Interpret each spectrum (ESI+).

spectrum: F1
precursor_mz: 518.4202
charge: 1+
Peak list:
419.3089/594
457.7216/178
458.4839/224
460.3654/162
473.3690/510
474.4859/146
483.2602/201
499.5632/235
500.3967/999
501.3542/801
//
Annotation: Best ion formula, uncertain: C32H56NO4+. Much of the strong signal is not assigned to this ion. Eluted at 4812 s.

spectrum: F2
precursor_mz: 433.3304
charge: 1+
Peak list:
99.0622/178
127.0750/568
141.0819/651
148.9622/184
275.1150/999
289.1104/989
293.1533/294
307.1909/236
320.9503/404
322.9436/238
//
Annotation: Best ion formula, uncertain: C27H45O4+. Much of the strong signal is not assigned to this ion. Eluted at 4599 s.

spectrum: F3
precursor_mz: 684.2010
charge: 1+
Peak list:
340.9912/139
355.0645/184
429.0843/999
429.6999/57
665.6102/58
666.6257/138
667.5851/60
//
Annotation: Likely siloxane background ion. A better scan would help confirm this. Eluted at 4746 s.

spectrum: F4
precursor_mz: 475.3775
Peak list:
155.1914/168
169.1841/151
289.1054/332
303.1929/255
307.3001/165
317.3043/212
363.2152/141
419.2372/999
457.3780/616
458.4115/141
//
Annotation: Best ion formula, uncertain: C30H51O4+. Much of the strong signal is not assigned to this ion. Eluted at 4680 s.

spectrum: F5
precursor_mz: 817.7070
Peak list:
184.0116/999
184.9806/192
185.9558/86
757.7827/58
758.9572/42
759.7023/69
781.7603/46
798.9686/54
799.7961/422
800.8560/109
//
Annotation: Best ion formula, uncertain: C47H96N2O6P+. The selected precursor is its M+2 isotope peak. Eluted at 4645 s.

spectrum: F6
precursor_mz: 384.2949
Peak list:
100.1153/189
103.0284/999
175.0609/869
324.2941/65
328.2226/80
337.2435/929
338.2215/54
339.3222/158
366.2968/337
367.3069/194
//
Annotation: Composition C18H42NO7+; not identified further. A better scan would help confirm this. Much of the strong signal is not assigned to this ion. Eluted at 4624 s.

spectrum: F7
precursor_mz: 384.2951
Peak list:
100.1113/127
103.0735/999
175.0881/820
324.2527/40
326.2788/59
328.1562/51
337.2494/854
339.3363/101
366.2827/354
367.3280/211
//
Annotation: Composition C18H42NO7+; not identified further. A better scan would help confirm this. Much of the strong signal is not assigned to this ion. Eluted at 4708 s.

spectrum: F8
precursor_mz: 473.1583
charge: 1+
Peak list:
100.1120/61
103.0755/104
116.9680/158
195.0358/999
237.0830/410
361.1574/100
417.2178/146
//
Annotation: By mass alone: 103.0755 C5H11O2+, 100.1120 C6H14N+. Formula: undetermined. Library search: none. Eluted at 4762 s.

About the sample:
Organism or sample type: Mus musculus
Acquired on: LTQ Orbitrap Velos Pro
Preparation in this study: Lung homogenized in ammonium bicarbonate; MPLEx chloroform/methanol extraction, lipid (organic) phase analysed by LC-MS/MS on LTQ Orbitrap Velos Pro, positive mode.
Run details: time: 1 days; material: lung; method: lipidomics LC-MS/MS positive mode, LTQ Orbitrap Velos Pro
Study: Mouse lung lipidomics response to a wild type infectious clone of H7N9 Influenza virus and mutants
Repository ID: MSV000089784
